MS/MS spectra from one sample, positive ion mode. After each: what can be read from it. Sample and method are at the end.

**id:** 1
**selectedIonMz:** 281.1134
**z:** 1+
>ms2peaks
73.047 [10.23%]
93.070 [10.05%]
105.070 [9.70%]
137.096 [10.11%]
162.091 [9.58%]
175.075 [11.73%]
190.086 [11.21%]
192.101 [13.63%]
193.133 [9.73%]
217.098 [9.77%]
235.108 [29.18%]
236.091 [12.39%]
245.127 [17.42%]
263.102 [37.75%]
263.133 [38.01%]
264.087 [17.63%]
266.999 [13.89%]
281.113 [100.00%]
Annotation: Ion formula C13H17N2O5+; adduct and structure open. A better scan would help confirm this. tR 93 s.
Peak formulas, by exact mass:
- 93.070 = C7H9+
- 105.070 = C8H9+
- 137.096 = C9H13O+
- 190.086 = C11H12NO2+ (C2H5NO3 lost)
- 193.133 = C11H17N2O+ (C2O4 lost)
- 217.098 = C12H13N2O2+ (CH2O2 + H2O lost)
- 235.108 = C12H15N2O3+ (CH2O2 lost)
- 264.087 = C13H14NO5+ (NH3 lost)
- 281.113 = C13H17N2O5+ precursor

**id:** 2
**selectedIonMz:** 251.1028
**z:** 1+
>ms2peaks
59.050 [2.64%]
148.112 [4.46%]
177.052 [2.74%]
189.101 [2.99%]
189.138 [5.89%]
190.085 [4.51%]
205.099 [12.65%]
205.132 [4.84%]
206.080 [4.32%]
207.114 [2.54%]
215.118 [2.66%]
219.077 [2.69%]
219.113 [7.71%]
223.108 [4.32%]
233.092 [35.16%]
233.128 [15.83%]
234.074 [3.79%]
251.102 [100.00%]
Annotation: Ion formula C12H15N2O4+; adduct and structure open. A better scan would help confirm this. tR 93 s.

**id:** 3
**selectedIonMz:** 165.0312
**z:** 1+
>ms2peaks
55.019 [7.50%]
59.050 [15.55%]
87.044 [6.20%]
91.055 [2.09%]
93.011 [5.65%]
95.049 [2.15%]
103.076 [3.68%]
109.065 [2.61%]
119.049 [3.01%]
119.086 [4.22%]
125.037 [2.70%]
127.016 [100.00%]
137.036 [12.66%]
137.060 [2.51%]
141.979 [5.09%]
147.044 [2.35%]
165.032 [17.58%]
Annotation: Losses from the precursor: CO to 137.036. By mass alone: 87.044 C4H7O2+. Ranked ion formulas (unconfirmed): C5H10O4P+ 0.46. tR 93 s.

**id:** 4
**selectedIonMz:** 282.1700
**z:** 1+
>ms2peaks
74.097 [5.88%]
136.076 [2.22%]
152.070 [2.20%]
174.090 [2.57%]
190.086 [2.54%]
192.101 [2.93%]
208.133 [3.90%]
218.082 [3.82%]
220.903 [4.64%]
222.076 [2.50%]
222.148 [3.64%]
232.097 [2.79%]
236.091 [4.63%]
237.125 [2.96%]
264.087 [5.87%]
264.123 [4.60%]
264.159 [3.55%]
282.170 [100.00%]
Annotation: Ion formula C15H24NO4+; adduct and structure open. tR 95 s.

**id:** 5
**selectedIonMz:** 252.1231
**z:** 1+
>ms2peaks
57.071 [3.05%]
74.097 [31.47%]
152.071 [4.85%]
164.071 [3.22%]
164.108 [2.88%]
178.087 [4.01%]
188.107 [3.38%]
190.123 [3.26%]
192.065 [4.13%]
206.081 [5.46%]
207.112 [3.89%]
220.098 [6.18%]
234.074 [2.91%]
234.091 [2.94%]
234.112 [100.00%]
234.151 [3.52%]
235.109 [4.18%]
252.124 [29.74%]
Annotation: Likely formula C13H17NO4 ([M+H]+, ion C13H18NO4+). tR 95 s.
Peak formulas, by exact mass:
- 74.097 = C4H12N+
- 152.071 = C8H10NO2+
- 178.087 = C10H12NO2+ (C3H6O2 lost)
- 206.081 = C11H12NO3+ (C2H6O lost)
- 220.098 = C12H14NO3+ (CH4O lost)
- 234.112 = C13H16NO3+ (H2O lost)
- 252.124 = C13H18NO4+ precursor

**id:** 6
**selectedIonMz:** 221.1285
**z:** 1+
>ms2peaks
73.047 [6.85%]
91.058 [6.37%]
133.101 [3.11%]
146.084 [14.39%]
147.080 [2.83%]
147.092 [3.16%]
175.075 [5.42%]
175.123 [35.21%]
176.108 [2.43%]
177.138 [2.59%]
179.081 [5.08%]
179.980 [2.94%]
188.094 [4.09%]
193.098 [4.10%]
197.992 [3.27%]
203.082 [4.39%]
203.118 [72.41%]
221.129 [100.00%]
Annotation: Likely formula C12H16N2O2 ([M+H]+, ion C12H17N2O2+). tR 95 s.
Peak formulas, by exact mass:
- 133.101 = C10H13+ (C2H4N2O2 lost)
- 146.084 = C9H10N2+•
- 147.092 = C9H11N2+ (C3H6O2 lost)
- 175.123 = C11H15N2+ (CH2O2 lost)
- 179.081 = C9H11N2O2+ (C3H6 lost)
- 193.098 = C10H13N2O2+ (C2H4 lost)
- 203.118 = C12H15N2O+ (H2O lost)
- 221.129 = C12H17N2O2+ precursor

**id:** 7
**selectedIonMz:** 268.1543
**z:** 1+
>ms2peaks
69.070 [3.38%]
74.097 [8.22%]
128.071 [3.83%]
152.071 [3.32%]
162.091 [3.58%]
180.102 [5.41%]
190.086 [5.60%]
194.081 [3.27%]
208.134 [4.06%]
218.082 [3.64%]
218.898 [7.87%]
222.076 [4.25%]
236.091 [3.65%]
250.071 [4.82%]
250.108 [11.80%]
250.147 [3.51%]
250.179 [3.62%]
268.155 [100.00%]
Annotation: Likely formula C14H21NO4 ([M+H]+, ion C14H22NO4+). tR 97 s.
Ranked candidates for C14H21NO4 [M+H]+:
- 3,5-diethoxycarbonyl-1,4-dihydrocollidine, CCOC(=O)C1=C(C)NC(C)=C(C(=O)OCC)C1C: 0.31
- Aspersitin, CCC(C)C(=O)C1=C(N)C(C)(O)C(=O)C(C)=C1OC: 0.07
- other: 0.62
Peak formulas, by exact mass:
- 69.070 = C5H9+
- 74.097 = C4H12N+
- 128.071 = C6H10NO2+
- 152.071 = C8H10NO2+
- 162.091 = C10H12NO+
- 180.102 = C10H14NO2+ (C4H8O2 lost)
- 190.086 = C11H12NO2+ (C3H10O2 lost)
- 208.134 = C12H18NO2+ (C2H4O2 lost)
- 268.155 = C14H22NO4+ precursor

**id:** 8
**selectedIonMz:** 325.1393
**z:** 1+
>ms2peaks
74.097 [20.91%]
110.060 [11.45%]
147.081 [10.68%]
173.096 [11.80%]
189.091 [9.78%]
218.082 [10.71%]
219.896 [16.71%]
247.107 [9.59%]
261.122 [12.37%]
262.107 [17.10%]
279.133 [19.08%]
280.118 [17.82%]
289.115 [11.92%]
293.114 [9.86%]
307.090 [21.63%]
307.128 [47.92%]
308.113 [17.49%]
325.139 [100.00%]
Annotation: Ion formula probably C15H21N2O6+. tR 98 s.
Peak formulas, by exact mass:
- 74.097 = C4H12N+
- 110.060 = C6H8NO+
- 147.081 = C10H11O+
- 173.096 = C12H13O+
- 189.091 = C12H13O2+
- 218.082 = C12H12NO3+
- 293.114 = C14H17N2O5+ (CH4O lost)
- 308.113 = C15H18NO6+ (NH3 lost)
- 325.139 = C15H21N2O6+ precursor

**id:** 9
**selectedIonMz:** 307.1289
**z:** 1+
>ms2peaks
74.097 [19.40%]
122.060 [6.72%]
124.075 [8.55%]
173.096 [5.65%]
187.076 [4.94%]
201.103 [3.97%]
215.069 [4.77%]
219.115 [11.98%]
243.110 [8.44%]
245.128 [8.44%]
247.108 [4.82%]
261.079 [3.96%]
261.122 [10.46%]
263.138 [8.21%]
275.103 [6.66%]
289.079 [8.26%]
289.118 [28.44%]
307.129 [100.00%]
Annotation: Ion formula probably C15H19N2O5+. tR 98 s.
Peak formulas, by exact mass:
- 74.097 = C4H12N+
- 122.060 = C7H8NO+
- 124.075 = C7H10NO+
- 173.096 = C12H13O+
- 187.076 = C12H11O2+
- 201.103 = C12H13N2O+
- 243.110 = C11H17NO5+•
- 247.108 = C13H15N2O3+ (C2H4O2 lost)
- 275.103 = C14H15N2O4+ (CH4O lost)
- 307.129 = C15H19N2O5+ precursor

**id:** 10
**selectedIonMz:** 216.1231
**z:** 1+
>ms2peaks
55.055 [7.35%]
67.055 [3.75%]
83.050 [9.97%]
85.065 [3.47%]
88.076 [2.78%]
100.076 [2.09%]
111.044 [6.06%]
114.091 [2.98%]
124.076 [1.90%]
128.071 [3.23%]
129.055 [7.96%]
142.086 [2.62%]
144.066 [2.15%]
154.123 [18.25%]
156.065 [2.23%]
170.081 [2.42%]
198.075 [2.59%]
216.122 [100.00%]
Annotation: Losses from the precursor: C2H6O to 170.081. By mass alone: 154.123 C9H16NO+, 144.066 C6H10NO3+, 129.055 C6H9O3+, 128.071 C6H10NO2+, 124.076 C7H10NO+, 114.091 C6H12NO+, 100.076 C5H10NO+, 88.076 C4H10NO+, 85.065 C5H9O+, 83.050 C5H7O+, 67.055 C5H7+. Ranked ion formulas (unconfirmed): C10H18NO4+ 0.42. tR 100 s.

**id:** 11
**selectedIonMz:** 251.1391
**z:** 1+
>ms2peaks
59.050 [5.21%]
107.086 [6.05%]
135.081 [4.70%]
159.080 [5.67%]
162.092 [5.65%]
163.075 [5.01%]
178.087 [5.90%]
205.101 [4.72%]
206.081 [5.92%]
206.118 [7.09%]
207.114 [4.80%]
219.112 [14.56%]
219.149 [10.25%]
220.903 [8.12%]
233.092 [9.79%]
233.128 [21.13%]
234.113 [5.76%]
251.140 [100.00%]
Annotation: Likely formula C13H18N2O3 ([M+H]+, ion C13H19N2O3+). tR 101 s.
Ranked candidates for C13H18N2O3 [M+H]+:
- Heptabarb, CCC1(C2=CCCCCC2)C(=O)NC(=O)NC1=O: 0.10
- Cladosin C (major tautomer), CC(C)=C1NC(=O)C(C(=N)C=CCC(C)O)=C1O: 0.03
- other: 0.87
Peak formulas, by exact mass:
- 59.050 = C3H7O+
- 107.086 = C8H11+
- 135.081 = C9H11O+
- 159.080 = C11H11O+ (C2H8N2O2 lost)
- 162.092 = C10H12NO+ (C3H7NO2 lost)
- 163.075 = C10H11O2+ (C3H8N2O lost)
- 178.087 = C10H12NO2+ (C3H7NO lost)
- 206.081 = C11H12NO3+ (C2H7N lost)
- 206.118 = C12H16NO2+ (CH3NO lost)
- 207.114 = C11H15N2O2+ (C2H4O lost)
- 233.128 = C13H17N2O2+ (H2O lost)
- 234.113 = C13H16NO3+ (NH3 lost)
- 251.140 = C13H19N2O3+ precursor

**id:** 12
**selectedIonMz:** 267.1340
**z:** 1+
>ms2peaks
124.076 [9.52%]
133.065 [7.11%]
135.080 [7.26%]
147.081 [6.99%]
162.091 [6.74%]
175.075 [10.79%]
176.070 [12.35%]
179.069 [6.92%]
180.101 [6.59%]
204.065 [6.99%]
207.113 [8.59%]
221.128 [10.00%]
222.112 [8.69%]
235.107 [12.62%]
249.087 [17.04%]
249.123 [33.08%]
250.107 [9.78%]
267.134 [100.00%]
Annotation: Ion formula C13H19N2O4+; adduct and structure open. A better scan would help confirm this. tR 102 s.
Peak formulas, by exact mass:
- 124.076 = C7H10NO+
- 133.065 = C9H9O+
- 135.080 = C9H11O+
- 147.081 = C10H11O+
- 175.075 = C11H11O2+ (C2H8N2O2 lost)
- 204.065 = C11H10NO3+ (C2H9NO lost)
- 207.113 = C11H15N2O2+ (C2H4O2 lost)
- 221.128 = C12H17N2O2+ (CH2O2 lost)
- 267.134 = C13H19N2O4+ precursor

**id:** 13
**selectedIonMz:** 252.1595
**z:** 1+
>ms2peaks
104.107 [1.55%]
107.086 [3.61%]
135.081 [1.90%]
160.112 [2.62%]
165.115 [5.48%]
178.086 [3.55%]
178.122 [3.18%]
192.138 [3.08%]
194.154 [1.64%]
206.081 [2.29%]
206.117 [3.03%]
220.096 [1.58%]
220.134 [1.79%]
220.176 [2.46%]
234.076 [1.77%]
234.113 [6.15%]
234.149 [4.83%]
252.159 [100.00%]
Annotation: Ion formula C14H22NO3+; adduct and structure open. tR 102 s.
Peak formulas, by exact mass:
- 104.107 = C5H14NO+
- 107.086 = C8H11+
- 135.081 = C9H11O+
- 160.112 = C11H14N+ (C3H8O3 lost)
- 165.115 = C10H15NO+•
- 178.086 = C10H12NO2+ (C4H10O lost)
- 178.122 = C11H16NO+ (C3H6O2 lost)
- 192.138 = C12H18NO+ (C2H4O2 lost)
- 194.154 = C12H20NO+ (C2H2O2 lost)
- 220.134 = C13H18NO2+ (CH4O lost)
- 234.149 = C14H20NO2+ (H2O lost)
- 252.159 = C14H22NO3+ precursor

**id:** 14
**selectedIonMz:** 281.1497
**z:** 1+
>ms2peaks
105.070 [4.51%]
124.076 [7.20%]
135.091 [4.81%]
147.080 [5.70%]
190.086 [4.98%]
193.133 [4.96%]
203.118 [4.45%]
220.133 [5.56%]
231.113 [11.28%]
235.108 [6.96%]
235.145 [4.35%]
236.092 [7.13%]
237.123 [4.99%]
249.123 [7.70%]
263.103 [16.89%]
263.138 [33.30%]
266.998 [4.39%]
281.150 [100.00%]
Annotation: Ion formula probably C14H21N2O4+. tR 103 s.
Peak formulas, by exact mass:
- 105.070 = C8H9+
- 124.076 = C7H10NO+
- 135.091 = C8H11N2+
- 147.080 = C10H11O+
- 190.086 = C11H12NO2+ (C3H9NO2 lost)
- 203.118 = C12H15N2O+ (C2H6O3 lost)
- 231.113 = C13H15N2O2+ (CH6O2 lost)
- 235.108 = C12H15N2O3+ (C2H6O lost)
- 235.145 = C13H19N2O2+ (CH2O2 lost)
- 236.092 = C12H14NO4+ (C2H7N lost)
- 249.123 = C13H17N2O3+ (CH4O lost)
- 281.150 = C14H21N2O4+ precursor

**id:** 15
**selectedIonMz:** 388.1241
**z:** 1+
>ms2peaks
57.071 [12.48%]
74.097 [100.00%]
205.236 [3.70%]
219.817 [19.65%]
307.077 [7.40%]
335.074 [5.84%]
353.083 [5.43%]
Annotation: Ion formula probably C16H22NO10+. This ion alone may not settle the call. tR 103 s.
Peak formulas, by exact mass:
- 57.071 = C4H9+
- 74.097 = C4H12N+

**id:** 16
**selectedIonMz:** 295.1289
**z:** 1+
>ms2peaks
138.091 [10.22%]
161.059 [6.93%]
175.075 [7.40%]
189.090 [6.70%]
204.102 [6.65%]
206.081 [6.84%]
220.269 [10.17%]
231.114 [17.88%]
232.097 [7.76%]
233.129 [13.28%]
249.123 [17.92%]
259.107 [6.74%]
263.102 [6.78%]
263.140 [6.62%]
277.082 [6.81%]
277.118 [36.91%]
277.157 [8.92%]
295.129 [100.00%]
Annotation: Ion formula C14H19N2O5+; adduct and structure open. tR 104 s.
Peak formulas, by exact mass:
- 138.091 = C8H12NO+
- 161.059 = C10H9O2+
- 175.075 = C11H11O2+
- 204.102 = C12H14NO2+ (C2H5NO3 lost)
- 206.081 = C11H12NO3+ (C3H7NO2 lost)
- 231.114 = C13H15N2O2+ (CH2O2 + H2O lost)
- 232.097 = C13H14NO3+ (CH5NO2 lost)
- 233.129 = C13H17N2O2+ (CH2O3 lost)
- 295.129 = C14H19N2O5+ precursor

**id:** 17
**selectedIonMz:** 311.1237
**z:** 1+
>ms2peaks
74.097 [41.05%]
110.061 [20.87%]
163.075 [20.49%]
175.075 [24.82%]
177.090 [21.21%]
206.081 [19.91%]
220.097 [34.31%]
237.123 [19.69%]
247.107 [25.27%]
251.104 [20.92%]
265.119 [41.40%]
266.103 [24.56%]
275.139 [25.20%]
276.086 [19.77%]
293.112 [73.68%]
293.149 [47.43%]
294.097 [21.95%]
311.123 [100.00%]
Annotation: Ion formula probably C14H19N2O6+. tR 104 s.
Peak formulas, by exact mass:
- 74.097 = C4H12N+
- 110.061 = C6H8NO+
- 163.075 = C10H11O2+
- 175.075 = C11H11O2+
- 206.081 = C11H12NO3+
- 220.097 = C12H14NO3+ (C2H5NO3 lost)
- 237.123 = C12H17N2O3+ (C2H2O3 lost)
- 251.104 = C12H15N2O4+ (C2H4O2 lost)
- 265.119 = C13H17N2O4+ (CH2O2 lost)
- 266.103 = C13H16NO5+ (CH3NO lost)
- 311.123 = C14H19N2O6+ precursor

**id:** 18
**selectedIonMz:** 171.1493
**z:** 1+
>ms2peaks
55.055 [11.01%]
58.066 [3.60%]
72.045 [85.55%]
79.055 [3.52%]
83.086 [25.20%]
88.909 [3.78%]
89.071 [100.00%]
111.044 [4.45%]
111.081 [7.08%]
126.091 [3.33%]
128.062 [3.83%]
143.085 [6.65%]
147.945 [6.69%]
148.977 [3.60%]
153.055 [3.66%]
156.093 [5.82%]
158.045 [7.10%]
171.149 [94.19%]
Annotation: Likely formula C9H18N2O ([M+H]+, ion C9H19N2O+). tR 105 s.
Ranked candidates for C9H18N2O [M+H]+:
- 3-Cyclohexyl-1,1-dimethylurea, CN(C)C(=O)NC1CCCCC1: 0.14
- other: 0.86
Peak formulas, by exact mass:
- 55.055 = C4H7+
- 72.045 = C3H6NO+ (C6H13N lost)
- 83.086 = C6H11+ (C3H8N2O lost)
- 89.071 = C3H9N2O+ (C6H10 lost)
- 111.081 = C7H11O+ (C2H8N2 lost)
- 171.149 = C9H19N2O+ precursor

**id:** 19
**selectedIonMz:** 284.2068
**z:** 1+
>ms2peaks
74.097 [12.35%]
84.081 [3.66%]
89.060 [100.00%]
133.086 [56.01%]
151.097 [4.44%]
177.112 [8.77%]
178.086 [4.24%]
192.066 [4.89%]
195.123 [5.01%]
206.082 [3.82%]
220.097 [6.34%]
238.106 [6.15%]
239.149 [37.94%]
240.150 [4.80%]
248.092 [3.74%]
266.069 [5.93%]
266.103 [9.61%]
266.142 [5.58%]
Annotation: Likely formula C12H26O6 ([M+NH4]+, ion C12H30NO6+). tR 106 s.
Peak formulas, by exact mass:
- 89.060 = C4H9O2+
- 133.086 = C6H13O3+
- 151.097 = C6H15O4+
- 195.123 = C8H19O5+ (C4H11NO lost)
- 239.149 = C10H23O6+ (C2H7N lost)

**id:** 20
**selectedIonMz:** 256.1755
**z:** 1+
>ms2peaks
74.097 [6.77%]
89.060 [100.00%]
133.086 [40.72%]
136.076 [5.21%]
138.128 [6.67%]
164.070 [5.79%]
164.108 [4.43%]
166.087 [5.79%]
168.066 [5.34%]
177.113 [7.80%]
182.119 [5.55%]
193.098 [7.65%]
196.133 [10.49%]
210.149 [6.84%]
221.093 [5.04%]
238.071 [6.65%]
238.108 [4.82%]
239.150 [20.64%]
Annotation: [M+NH4]+ of C10H22O6; best candidate, uncertain: pentaethylene glycol, OCCOCCOCCOCCOCCO. tR 106 s.
Ranked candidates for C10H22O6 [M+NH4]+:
- pentaethylene glycol, OCCOCCOCCOCCOCCO: 0.57
- other: 0.43
Peak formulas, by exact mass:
- 89.060 = C4H9O2+
- 133.086 = C6H13O3+
- 177.113 = C8H17O4+ (C2H9NO2 lost)
- 239.150 = C10H23O6+ (NH3 lost)

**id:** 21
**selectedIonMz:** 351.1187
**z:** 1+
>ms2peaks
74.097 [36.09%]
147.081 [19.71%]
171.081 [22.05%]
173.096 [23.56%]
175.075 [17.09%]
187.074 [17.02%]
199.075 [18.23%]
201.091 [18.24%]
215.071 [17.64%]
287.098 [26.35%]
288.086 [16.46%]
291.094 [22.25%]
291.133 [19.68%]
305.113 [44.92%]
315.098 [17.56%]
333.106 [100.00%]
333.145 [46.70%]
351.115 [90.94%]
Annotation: Losses from the precursor: 2 H2O to 315.098. By mass alone: 171.081 C12H11O+, 74.097 C4H12N+. tR 107 s.

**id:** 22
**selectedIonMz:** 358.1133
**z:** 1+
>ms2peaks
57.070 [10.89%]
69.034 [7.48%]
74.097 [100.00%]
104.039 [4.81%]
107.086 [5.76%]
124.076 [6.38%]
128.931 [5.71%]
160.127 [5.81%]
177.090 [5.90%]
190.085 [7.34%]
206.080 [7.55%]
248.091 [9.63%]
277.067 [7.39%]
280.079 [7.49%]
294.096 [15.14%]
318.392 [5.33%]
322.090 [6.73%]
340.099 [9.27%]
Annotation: Ion formula probably C15H20NO9+. A better scan would help confirm this. tR 108 s.
Peak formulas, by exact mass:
- 57.070 = C4H9+
- 69.034 = C4H5O+
- 74.097 = C4H12N+
- 107.086 = C8H11+
- 124.076 = C7H10NO+

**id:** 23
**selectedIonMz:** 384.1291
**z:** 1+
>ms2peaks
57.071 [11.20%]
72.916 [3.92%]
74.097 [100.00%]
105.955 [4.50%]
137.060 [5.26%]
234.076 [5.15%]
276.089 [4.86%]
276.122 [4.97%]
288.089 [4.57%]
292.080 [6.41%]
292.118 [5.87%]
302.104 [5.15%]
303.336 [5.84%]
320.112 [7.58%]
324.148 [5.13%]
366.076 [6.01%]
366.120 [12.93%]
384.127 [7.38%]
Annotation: Ion formula probably C17H22NO9+. A better scan would help confirm this. tR 109 s.
Peak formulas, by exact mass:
- 57.071 = C4H9+
- 74.097 = C4H12N+
- 137.060 = C8H9O2+
- 234.076 = C12H12NO4+
- 292.118 = C15H18NO5+ (C2H4O4 lost)
- 302.104 = C16H16NO5+ (CH6O4 lost)
- 366.120 = C17H20NO8+ (H2O lost)
- 384.127 = C17H22NO9+ precursor

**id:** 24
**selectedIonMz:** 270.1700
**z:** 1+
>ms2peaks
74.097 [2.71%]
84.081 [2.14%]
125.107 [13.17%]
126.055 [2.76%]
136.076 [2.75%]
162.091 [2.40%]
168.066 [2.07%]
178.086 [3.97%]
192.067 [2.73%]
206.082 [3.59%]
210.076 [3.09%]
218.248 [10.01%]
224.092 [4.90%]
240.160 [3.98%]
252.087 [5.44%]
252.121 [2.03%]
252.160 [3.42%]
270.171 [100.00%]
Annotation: Ion formula probably C14H24NO4+. A better scan would help confirm this. tR 109 s.

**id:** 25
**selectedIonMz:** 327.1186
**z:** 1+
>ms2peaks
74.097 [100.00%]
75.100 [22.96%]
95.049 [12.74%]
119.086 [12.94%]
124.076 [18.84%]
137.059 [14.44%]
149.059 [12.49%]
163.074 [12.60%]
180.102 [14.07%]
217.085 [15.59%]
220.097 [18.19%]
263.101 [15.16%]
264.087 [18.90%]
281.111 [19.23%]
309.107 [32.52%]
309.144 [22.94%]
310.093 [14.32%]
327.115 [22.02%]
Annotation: Ion formula probably C14H19N2O7+. This ion alone may not settle the call. tR 109 s.
Peak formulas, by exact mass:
- 74.097 = C4H12N+
- 95.049 = C6H7O+
- 119.086 = C9H11+
- 124.076 = C7H10NO+
- 137.059 = C8H9O2+
- 149.059 = C9H9O2+
- 180.102 = C10H14NO2+
- 220.097 = C12H14NO3+
- 264.087 = C13H14NO5+ (CH5NO2 lost)
- 310.093 = C14H16NO7+ (NH3 lost)

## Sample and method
Source given for the study: environmental samples
MS platform: Q Exactive
Run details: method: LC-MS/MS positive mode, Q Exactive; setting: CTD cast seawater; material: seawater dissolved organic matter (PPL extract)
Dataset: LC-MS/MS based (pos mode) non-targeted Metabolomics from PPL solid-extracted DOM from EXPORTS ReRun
